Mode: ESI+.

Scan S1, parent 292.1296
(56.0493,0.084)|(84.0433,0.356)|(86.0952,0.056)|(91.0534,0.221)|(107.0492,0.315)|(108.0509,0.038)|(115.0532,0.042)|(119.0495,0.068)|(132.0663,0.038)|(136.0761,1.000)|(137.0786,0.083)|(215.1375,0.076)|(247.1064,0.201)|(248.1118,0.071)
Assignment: Ion C14H18N3O4+, likely [M+H]+ of C14H17N3O4; structure open. This scan alone may not settle the call. Estimated probability 0.76. Elutes at 264 s.
Annotated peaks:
- m/z 56.0493 C3H6N+
- m/z 91.0534 C7H7+
- m/z 107.0492 C7H7O+
- m/z 119.0495 C8H7O+
- m/z 136.0761 C8H10NO+

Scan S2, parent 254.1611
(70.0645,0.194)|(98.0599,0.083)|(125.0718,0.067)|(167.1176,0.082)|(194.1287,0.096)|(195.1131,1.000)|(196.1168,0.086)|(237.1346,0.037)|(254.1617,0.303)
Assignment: [M+H]+ of C11H19N5O2; a weak lead is Verpacamide A, NC(N)=NCCCC1NC(=O)C2CCCN2C1=O or something close to it. Class: Carboxylic acids and derivatives. Estimated probability 0.59. Elutes at 265 s.
Chance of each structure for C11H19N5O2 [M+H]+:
- Verpacamide A, NC(N)=NCCCC1NC(=O)C2CCCN2C1=O 0.59
- none of these 0.41
Annotated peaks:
- m/z 70.0645 C4H8N+
- m/z 98.0599 C5H8NO+
- m/z 125.0718 C6H9N2O+
- m/z 167.1176 C9H15N2O+ (C2H5N3O lost)
- m/z 194.1287 C10H16N3O+ (CH4N2O lost)
- m/z 195.1131 C10H15N2O2+ (CH5N3 lost)
- m/z 254.1617 precursor

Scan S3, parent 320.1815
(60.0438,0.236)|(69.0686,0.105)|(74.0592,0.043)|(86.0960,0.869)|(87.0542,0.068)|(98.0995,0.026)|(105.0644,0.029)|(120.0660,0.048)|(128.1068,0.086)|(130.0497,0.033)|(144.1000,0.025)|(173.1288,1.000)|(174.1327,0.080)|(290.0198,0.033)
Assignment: Ion C13H26N3O6+, likely [M+H]+ of C13H25N3O6; structure open. Class: Polypeptides. Estimated probability 0.97. Elutes at 265 s.
Chance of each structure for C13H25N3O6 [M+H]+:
- Ser-Ile-Thr, CCC(C)C(NC(=O)C(N)CO)C(=O)NC(C(=O)O)C(C)O 0.30
- Ser-Leu-Thr, CC(C)CC(NC(=O)C(N)CO)C(=O)NC(C(=O)O)C(C)O 0.07
- none of these 0.63
Annotated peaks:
- m/z 60.0438 C2H6NO+
- m/z 74.0592 C3H8NO+
- m/z 86.0960 C5H12N+
- m/z 120.0660 C4H10NO3+
- m/z 128.1068 C7H14NO+
- m/z 173.1288 C8H17N2O2+

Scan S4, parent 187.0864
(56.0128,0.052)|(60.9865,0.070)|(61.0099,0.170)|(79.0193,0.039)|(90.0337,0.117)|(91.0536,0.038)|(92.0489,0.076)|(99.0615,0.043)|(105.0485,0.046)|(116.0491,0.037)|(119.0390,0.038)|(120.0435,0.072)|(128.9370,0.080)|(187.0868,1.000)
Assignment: Ion C11H11N2O+, likely [M+H]+ of C11H10N2O; structure open. Elutes at 266 s.

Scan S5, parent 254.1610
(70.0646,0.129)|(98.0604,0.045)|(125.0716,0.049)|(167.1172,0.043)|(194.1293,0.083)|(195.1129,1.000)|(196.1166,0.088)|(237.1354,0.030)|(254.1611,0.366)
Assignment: [M+H]+ of C11H19N5O2; a weak lead is Verpacamide A, NC(N)=NCCCC1NC(=O)C2CCCN2C1=O or something close to it. Class: Carboxylic acids and derivatives. Estimated probability 0.60. Elutes at 266 s.
Chance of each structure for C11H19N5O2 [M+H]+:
- Verpacamide A, NC(N)=NCCCC1NC(=O)C2CCCN2C1=O 0.60
- none of these 0.40
Annotated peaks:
- m/z 70.0646 C4H8N+
- m/z 98.0604 C5H8NO+
- m/z 125.0716 C6H9N2O+
- m/z 167.1172 C9H15N2O+ (C2H5N3O lost)
- m/z 194.1293 C10H16N3O+ (CH4N2O lost)
- m/z 195.1129 C10H15N2O2+ (CH5N3 lost)
- m/z 254.1611 precursor

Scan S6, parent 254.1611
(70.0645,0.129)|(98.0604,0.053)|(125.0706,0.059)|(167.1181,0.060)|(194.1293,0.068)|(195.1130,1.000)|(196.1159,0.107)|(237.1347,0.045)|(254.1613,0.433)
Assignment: [M+H]+ of C11H19N5O2; a weak lead is Verpacamide A, NC(N)=NCCCC1NC(=O)C2CCCN2C1=O or something close to it. Class: Carboxylic acids and derivatives. Estimated probability 0.60. Elutes at 266 s.
Chance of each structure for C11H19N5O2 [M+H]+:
- Verpacamide A, NC(N)=NCCCC1NC(=O)C2CCCN2C1=O 0.60
- none of these 0.40
Annotated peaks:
- m/z 70.0645 C4H8N+
- m/z 98.0604 C5H8NO+
- m/z 125.0706 C6H9N2O+
- m/z 167.1181 C9H15N2O+ (C2H5N3O lost)
- m/z 194.1293 C10H16N3O+ (CH4N2O lost)
- m/z 195.1130 C10H15N2O2+ (CH5N3 lost)
- m/z 237.1347 C11H17N4O2+ (NH3 lost)
- m/z 254.1613 precursor

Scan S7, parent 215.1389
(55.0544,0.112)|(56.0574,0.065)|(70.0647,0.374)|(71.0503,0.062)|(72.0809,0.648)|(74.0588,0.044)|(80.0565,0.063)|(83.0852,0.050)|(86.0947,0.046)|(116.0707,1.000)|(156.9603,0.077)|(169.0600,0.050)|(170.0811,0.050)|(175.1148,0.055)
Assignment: Likely Valylproline, CC(C)C(N)C(=O)N1CCCC1C(=O)O or a close isomer (C10H18N2O3, [M+H]+). Class: Carboxylic acids and derivatives. Estimated probability 0.74. Elutes at 267 s.
Chance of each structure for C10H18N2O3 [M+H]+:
- Valylproline, CC(C)C(N)C(=O)N1CCCC1C(=O)O 0.74
- none of these 0.26
Annotated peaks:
- m/z 55.0544 C4H7+
- m/z 70.0647 C4H8N+
- m/z 72.0809 C4H10N+
- m/z 83.0852 C6H11+
- m/z 116.0707 C5H10NO2+ (C5H9NO lost)
- m/z 170.0811 C8H12NO3+ (C2H7N lost)

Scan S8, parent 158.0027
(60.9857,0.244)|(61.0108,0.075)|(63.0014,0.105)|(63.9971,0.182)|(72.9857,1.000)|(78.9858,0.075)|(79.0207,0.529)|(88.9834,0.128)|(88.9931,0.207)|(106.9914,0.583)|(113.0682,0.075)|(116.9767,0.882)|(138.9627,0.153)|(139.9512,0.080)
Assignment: Reads as inorganic or metal-containing ion. Estimated probability 0.80. Elutes at 267 s.

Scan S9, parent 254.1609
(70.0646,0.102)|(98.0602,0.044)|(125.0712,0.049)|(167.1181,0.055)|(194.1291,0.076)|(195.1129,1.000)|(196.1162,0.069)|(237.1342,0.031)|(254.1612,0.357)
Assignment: [M+H]+ of C11H19N5O2; a weak lead is Verpacamide A, NC(N)=NCCCC1NC(=O)C2CCCN2C1=O or something close to it. Class: Carboxylic acids and derivatives. Estimated probability 0.60. Elutes at 267 s.
Chance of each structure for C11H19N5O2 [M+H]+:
- Verpacamide A, NC(N)=NCCCC1NC(=O)C2CCCN2C1=O 0.60
- none of these 0.40
Annotated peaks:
- m/z 70.0646 C4H8N+
- m/z 98.0602 C5H8NO+
- m/z 125.0712 C6H9N2O+
- m/z 167.1181 C9H15N2O+ (C2H5N3O lost)
- m/z 194.1291 C10H16N3O+ (CH4N2O lost)
- m/z 195.1129 C10H15N2O2+ (CH5N3 lost)
- m/z 254.1612 precursor

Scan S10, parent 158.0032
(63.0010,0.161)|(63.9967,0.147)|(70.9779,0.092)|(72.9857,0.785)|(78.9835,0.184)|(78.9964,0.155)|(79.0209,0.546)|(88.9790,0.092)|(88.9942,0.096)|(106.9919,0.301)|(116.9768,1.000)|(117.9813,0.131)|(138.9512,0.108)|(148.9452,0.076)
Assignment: Reads as inorganic or metal-containing ion. Estimated probability 0.80. Elutes at 267 s.

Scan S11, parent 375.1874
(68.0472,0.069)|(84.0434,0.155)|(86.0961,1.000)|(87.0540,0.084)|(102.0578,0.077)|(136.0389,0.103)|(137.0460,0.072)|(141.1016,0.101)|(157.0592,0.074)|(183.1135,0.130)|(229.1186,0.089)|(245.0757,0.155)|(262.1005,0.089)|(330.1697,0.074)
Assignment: Tentative composition C15H27N4O7+. Estimated probability 0.68. Elutes at 267 s.
Chance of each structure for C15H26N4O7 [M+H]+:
- Ile-Asn-Glu, CCC(C)C(N)C(=O)NC(CC(N)=O)C(=O)NC(CCC(=O)O)C(=O)O 0.14
- Asn-Ile-Glu, CCC(C)C(NC(=O)C(N)CC(N)=O)C(=O)NC(CCC(=O)O)C(=O)O 0.10
- Leu-Asp-Gln, CC(C)CC(N)C(=O)NC(CC(=O)O)C(=O)NC(CCC(N)=O)C(=O)O 0.06
- Leu-Asn-Glu, CC(C)CC(N)C(=O)NC(CC(N)=O)C(=O)NC(CCC(=O)O)C(=O)O 0.05
- none of these 0.65
Annotated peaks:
- m/z 86.0961 C5H12N+
- m/z 136.0389 C7H6NO2+
- m/z 137.0460 C5H5N4O+
- m/z 141.1016 C7H13N2O+
- m/z 183.1135 C9H15N2O2+
- m/z 229.1186 C10H17N2O4+

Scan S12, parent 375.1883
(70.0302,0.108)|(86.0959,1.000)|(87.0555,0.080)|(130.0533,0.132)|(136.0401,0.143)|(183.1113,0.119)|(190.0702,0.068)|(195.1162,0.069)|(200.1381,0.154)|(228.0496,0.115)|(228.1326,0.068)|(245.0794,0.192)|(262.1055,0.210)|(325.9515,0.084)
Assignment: Ion C15H27N4O7+, likely [M+H]+ of C15H26N4O7; structure open. Class: Polypeptides. Estimated probability 0.93. Elutes at 268 s.
Chance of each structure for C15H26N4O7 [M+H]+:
- Leu-Asn-Glu, CC(C)CC(N)C(=O)NC(CC(N)=O)C(=O)NC(CCC(=O)O)C(=O)O 0.27
- Ile-Asn-Glu, CCC(C)C(N)C(=O)NC(CC(N)=O)C(=O)NC(CCC(=O)O)C(=O)O 0.06
- none of these 0.67
Annotated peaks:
- m/z 86.0959 C5H12N+
- m/z 87.0555 C3H7N2O+
- m/z 130.0533 C8H6N2+•
- m/z 136.0401 C7H6NO2+
- m/z 228.0496 C9H10NO6+
- m/z 245.0794 C12H11N3O3+•

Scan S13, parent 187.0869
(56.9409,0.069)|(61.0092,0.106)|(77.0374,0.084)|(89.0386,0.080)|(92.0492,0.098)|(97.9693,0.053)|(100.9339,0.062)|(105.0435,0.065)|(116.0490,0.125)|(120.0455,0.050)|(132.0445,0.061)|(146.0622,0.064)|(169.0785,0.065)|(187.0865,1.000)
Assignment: Tentative composition C11H11N2O+. Elutes at 268 s.

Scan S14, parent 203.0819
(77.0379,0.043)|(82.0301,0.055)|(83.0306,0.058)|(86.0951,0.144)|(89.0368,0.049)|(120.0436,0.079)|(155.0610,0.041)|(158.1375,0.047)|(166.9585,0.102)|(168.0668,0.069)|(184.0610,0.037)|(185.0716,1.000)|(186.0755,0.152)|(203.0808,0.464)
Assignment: [M+H]+ of C11H10N2O2; best candidate, uncertain: Vasicinone, O=c1c2ccccc2nc2n1CCC2O. Estimated probability 0.61. Elutes at 269 s.
Chance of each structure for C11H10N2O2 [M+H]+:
- Vasicinone, O=c1c2ccccc2nc2n1CCC2O 0.61
- none of these 0.39
Annotated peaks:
- m/z 77.0379 C6H5+
- m/z 120.0436 C7H6NO+ (C4H5NO lost)
- m/z 155.0610 C10H7N2+ (CH4O2 lost)
- m/z 185.0716 C11H9N2O+ (H2O lost)
- m/z 203.0808 precursor

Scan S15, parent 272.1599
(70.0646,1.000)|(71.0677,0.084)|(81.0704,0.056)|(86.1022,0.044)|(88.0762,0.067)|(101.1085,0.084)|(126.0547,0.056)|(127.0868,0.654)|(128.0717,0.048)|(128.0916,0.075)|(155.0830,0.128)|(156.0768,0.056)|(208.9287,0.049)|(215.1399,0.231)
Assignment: [M+H]+ of C12H21N3O4; a weak lead is Gly-Pro-Val, CC(C)C(NC(=O)C1CCCN1C(=O)CN)C(=O)O or something close to it. Estimated probability 0.52. Elutes at 269 s.
Chance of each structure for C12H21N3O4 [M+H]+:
- Gly-Pro-Val, CC(C)C(NC(=O)C1CCCN1C(=O)CN)C(=O)O 0.52
- none of these 0.48
Annotated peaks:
- m/z 70.0646 C4H8N+
- m/z 81.0704 C6H9+
- m/z 88.0762 C4H10NO+
- m/z 126.0547 C6H8NO2+
- m/z 127.0868 C6H11N2O+
- m/z 128.0717 C6H10NO2+
- m/z 156.0768 C6H10N3O2+
- m/z 215.1399 C10H19N2O3+ (C2H3NO lost)

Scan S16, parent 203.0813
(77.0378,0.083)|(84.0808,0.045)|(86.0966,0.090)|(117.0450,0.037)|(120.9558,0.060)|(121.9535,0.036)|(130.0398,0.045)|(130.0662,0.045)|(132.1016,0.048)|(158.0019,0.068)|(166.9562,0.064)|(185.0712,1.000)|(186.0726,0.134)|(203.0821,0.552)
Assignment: [M+H]+ of C11H10N2O2; best candidate, uncertain: Vasicinone, O=c1c2ccccc2nc2n1CCC2O. Estimated probability 0.57. Elutes at 270 s.
Chance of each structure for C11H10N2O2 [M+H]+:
- Vasicinone, O=c1c2ccccc2nc2n1CCC2O 0.57
- none of these 0.43
Annotated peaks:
- m/z 77.0378 C6H5+
- m/z 130.0662 C9H8N+ (C2H3NO2 lost)
- m/z 185.0712 C11H9N2O+ (H2O lost)
- m/z 203.0821 precursor

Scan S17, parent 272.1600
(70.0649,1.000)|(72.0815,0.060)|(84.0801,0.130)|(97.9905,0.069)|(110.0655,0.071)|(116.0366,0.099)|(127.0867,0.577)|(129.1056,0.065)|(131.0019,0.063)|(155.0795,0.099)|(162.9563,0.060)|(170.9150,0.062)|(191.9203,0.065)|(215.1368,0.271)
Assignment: [M+H]+ of C12H21N3O4; a weak lead is Gly-Pro-Val, CC(C)C(NC(=O)C1CCCN1C(=O)CN)C(=O)O or something close to it. This scan alone may not settle the call. Estimated probability 0.62. Elutes at 270 s.
Chance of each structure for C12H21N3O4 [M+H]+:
- Gly-Pro-Val, CC(C)C(NC(=O)C1CCCN1C(=O)CN)C(=O)O 0.62
- none of these 0.38
Annotated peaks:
- m/z 70.0649 C4H8N+
- m/z 72.0815 C4H10N+
- m/z 84.0801 C5H10N+
- m/z 127.0867 C6H11N2O+

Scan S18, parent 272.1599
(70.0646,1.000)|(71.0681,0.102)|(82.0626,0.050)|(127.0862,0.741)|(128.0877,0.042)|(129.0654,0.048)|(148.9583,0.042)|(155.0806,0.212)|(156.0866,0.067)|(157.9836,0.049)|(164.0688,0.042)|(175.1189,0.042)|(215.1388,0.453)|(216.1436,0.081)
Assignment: Ion C12H22N3O4+, likely [M+H]+ of C12H21N3O4; structure open. Class: Polypeptides. This scan alone may not settle the call. Estimated probability 0.93. Elutes at 270 s.
Chance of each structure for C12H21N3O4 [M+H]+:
- Gly-Pro-Val, CC(C)C(NC(=O)C1CCCN1C(=O)CN)C(=O)O 0.48
- none of these 0.52
Annotated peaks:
- m/z 70.0646 C4H8N+
- m/z 127.0862 C6H11N2O+
- m/z 129.0654 C5H9N2O2+
- m/z 215.1388 C10H19N2O3+ (C2H3NO lost)

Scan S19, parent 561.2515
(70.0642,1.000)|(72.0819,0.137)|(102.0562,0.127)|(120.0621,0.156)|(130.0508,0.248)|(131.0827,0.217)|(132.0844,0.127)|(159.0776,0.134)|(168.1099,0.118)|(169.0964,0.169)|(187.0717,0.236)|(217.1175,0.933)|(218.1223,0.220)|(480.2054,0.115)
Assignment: Tentative composition C22H37N6O11+. Estimated probability 0.58. Elutes at 271 s.
Chance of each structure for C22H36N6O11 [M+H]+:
- CC(NC(=O)C(C)NC(=O)C(CO)NC(=O)C1CCCN1C(=O)C(N)CO)C(=O)NC(CCC(=O)O)C(=O)O 0.21
- CC(NC(=O)C(CCC(=O)O)NC(=O)CN)C(=O)N1CCCC1C(=O)NC(C(=O)NC(CO)C(=O)O)C(C)O 0.08
- CC(O)C(NC(=O)C1CCCN1C(=O)C(CCC(N)=O)NC(=O)C(CO)NC(=O)CCC(N)C(=O)O)C(=O)O (in silico) 0.05
- none of these 0.66
Annotated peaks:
- m/z 70.0642 C4H8N+
- m/z 130.0508 C5H8NO3+
- m/z 169.0964 C8H13N2O2+
- m/z 187.0717 C7H11N2O4+
- m/z 480.2054 C18H32N4O11+•

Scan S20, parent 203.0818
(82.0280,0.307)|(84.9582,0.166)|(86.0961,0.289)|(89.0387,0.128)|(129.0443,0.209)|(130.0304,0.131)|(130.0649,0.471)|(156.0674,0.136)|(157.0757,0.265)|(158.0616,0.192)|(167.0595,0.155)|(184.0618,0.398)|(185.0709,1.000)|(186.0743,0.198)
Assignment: [M+H]+ of C11H10N2O2; best candidate, uncertain: Vasicinone, O=c1c2ccccc2nc2n1CCC2O. Class: Diazanaphthalenes. Estimated probability 0.61. Elutes at 271 s.
Chance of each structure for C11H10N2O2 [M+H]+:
- Vasicinone, O=c1c2ccccc2nc2n1CCC2O 0.61
- none of these 0.39
Annotated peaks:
- m/z 82.0280 C4H4NO+
- m/z 89.0387 C7H5+
- m/z 129.0443 C8H5N2+ (C3H6O2 lost)
- m/z 130.0649 C9H8N+ (C2H3NO2 lost)
- m/z 156.0674 C10H8N2+•
- m/z 157.0757 C10H9N2+ (CH2O2 lost)
- m/z 167.0595 C11H7N2+ (2 H2O lost)
- m/z 185.0709 C11H9N2O+ (H2O lost)

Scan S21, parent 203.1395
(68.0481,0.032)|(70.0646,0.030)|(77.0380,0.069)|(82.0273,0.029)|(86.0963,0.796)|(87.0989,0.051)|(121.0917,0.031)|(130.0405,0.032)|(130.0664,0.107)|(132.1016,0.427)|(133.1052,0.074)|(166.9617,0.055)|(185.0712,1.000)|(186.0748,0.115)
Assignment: Ion C9H19N2O3+, likely [M+H]+ of C9H18N2O3; structure open. Class: Carboxylic acids and derivatives. Estimated probability 0.98. Elutes at 272 s.
Chance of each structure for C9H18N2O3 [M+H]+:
- Ala-Leu, CC(C)CC(NC(=O)C(C)N)C(=O)O 0.08
- Ala-Ile, CCC(C)C(NC(=O)C(C)N)C(=O)O 0.05
- none of these 0.87
Annotated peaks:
- m/z 77.0380 C6H5+
- m/z 86.0963 C5H12N+
- m/z 132.1016 C6H14NO2+ (C3H5NO lost)

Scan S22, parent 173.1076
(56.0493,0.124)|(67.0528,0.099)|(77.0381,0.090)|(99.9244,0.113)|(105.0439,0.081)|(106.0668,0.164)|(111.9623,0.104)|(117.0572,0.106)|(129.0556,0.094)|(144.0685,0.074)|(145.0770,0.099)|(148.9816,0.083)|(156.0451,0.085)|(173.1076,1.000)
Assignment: Tentative composition C11H13N2+. Elutes at 273 s.

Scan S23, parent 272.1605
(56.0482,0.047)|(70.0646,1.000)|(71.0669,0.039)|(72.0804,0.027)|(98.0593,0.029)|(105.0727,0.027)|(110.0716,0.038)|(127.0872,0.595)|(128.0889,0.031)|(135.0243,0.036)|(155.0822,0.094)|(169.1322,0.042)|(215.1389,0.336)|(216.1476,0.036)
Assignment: [M+H]+ of C12H21N3O4; a weak lead is Gly-Pro-Val, CC(C)C(NC(=O)C1CCCN1C(=O)CN)C(=O)O or something close to it. Class: Polypeptides. Estimated probability 0.65. Elutes at 273 s.
Chance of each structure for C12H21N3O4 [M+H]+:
- Gly-Pro-Val, CC(C)C(NC(=O)C1CCCN1C(=O)CN)C(=O)O 0.65
- none of these 0.35
Annotated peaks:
- m/z 70.0646 C4H8N+
- m/z 127.0872 C6H11N2O+
- m/z 155.0822 C7H11N2O2+
- m/z 215.1389 C10H19N2O3+ (C2H3NO lost)

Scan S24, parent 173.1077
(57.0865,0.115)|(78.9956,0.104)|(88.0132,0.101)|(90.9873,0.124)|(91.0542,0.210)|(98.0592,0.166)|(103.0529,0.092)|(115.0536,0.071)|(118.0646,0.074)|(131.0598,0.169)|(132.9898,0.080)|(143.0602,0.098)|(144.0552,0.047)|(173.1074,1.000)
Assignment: Tentative composition C11H13N2+. Elutes at 273 s.

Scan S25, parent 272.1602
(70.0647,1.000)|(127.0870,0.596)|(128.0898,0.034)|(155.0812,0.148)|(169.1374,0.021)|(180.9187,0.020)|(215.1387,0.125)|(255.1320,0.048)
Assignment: [M+H]+ of C12H21N3O4; a weak lead is Gly-Pro-Val, CC(C)C(NC(=O)C1CCCN1C(=O)CN)C(=O)O or something close to it. Class: Polypeptides. Estimated probability 0.66. Elutes at 274 s.
Chance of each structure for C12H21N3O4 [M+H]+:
- Gly-Pro-Val, CC(C)C(NC(=O)C1CCCN1C(=O)CN)C(=O)O 0.66
- none of these 0.34
Annotated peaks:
- m/z 70.0647 C4H8N+
- m/z 127.0870 C6H11N2O+
- m/z 155.0812 C7H11N2O2+
- m/z 215.1387 C10H19N2O3+ (C2H3NO lost)

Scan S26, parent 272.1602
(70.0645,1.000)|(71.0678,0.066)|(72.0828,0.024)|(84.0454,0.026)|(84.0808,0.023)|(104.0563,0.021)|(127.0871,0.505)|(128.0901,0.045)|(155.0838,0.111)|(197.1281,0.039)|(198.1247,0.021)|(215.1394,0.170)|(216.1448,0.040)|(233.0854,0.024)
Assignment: [M+H]+ of C12H21N3O4; a weak lead is Gly-Pro-Val, CC(C)C(NC(=O)C1CCCN1C(=O)CN)C(=O)O or something close to it. Class: Polypeptides. Estimated probability 0.66. Elutes at 274 s.
Chance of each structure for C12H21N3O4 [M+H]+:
- Gly-Pro-Val, CC(C)C(NC(=O)C1CCCN1C(=O)CN)C(=O)O 0.66
- none of these 0.34
Annotated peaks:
- m/z 70.0645 C4H8N+
- m/z 127.0871 C6H11N2O+
- m/z 215.1394 C10H19N2O3+ (C2H3NO lost)

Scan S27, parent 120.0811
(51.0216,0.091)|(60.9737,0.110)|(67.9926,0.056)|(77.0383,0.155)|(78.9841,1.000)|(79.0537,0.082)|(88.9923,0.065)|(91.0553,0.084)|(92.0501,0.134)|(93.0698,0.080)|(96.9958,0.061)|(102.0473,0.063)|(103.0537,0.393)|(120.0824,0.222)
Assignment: Composition C8H10N+; not identified further. Possibly formed in the source. Much of the strong signal is not assigned to this ion. Elutes at 275 s.

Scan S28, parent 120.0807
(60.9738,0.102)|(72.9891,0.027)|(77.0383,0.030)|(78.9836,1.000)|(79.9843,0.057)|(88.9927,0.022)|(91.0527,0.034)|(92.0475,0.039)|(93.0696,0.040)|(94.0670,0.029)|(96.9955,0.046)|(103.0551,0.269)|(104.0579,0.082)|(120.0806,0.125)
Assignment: Composition C8H10N+; not identified further. This scan alone may not settle the call. Much of the strong signal is not assigned to this ion. Elutes at 276 s.

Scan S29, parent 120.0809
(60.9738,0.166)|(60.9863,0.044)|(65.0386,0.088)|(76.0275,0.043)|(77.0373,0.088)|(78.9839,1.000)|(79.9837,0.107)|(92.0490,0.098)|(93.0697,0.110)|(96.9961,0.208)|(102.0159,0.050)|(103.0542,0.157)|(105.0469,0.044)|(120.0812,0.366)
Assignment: Composition C8H10N+; not identified further. This scan alone may not settle the call. Much of the strong signal is not assigned to this ion. Elutes at 276 s.

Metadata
Source: Pseudomonas aeruginosa
Acquired on: timsTOF Pro
Extract: methanol
Strain: isolate F1959
Medium: LB medium
Material: bacterial cell pellet
Method: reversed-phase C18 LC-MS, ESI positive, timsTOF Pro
Time: grown to OD600 about 2
Study: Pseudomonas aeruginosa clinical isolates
Tags: Pseudomonas aeruginosa
